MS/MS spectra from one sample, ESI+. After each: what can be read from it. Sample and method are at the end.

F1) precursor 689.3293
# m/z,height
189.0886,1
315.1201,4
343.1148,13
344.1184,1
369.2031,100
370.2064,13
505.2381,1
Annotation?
Tentative composition C38H50NaO10+. This ion alone may not settle the call. Confidence 0.57. Eluted at 286 s.
Assigned peaks: 343.1148 = C17H20NaO6+ | 369.2031 = C21H30NaO4+

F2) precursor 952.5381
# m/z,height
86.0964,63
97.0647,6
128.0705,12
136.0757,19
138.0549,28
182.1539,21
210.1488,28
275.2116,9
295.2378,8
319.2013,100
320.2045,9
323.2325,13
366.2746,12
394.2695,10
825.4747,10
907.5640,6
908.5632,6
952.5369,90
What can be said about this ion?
By mass alone: 138.0549 C7H8NO2+, 136.0757 C8H10NO+, 128.0705 C6H10NO2+, 97.0647 C6H9O+, 86.0964 C5H12N+. Commonly read as 136.0757 (tyrosine immonium), 86.0964 (leucine or isoleucine immonium), though other structures fit. Eluted at 285 s.

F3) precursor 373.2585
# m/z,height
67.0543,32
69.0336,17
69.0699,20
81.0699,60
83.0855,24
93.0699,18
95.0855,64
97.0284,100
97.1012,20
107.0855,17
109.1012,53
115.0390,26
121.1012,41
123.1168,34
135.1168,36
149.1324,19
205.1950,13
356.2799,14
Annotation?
Ion C20H37O6+, likely [M+H]+ of C20H36O6; structure open. Confidence 0.84. Eluted at 287 s.
Assigned peaks: 67.0543 = C5H7+ | 69.0336 = C4H5O+ | 69.0699 = C5H9+ | 81.0699 = C6H9+ | 83.0855 = C6H11+ | 93.0699 = C7H9+ | 95.0855 = C7H11+ | 97.0284 = C5H5O2+ | 97.1012 = C7H13+ | 107.0855 = C8H11+ | 109.1012 = C8H13+ | 115.0390 = C5H7O3+ | 123.1168 = C9H15+ | 135.1168 = C10H15+ | 149.1324 = C11H17+ | 205.1950 = C15H25+ loss of C5H12O6

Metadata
Sample origin: Alternaria
Instrument: Q Exactive
Study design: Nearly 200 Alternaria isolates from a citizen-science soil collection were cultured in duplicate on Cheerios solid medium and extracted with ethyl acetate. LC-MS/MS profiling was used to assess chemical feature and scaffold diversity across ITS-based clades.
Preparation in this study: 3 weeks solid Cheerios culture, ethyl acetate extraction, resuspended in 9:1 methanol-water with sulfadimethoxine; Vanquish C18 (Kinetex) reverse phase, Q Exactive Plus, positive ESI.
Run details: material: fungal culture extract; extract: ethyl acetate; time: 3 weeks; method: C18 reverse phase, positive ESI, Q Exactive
Study: Chemical and Genetic Fungal Diversity
MassIVE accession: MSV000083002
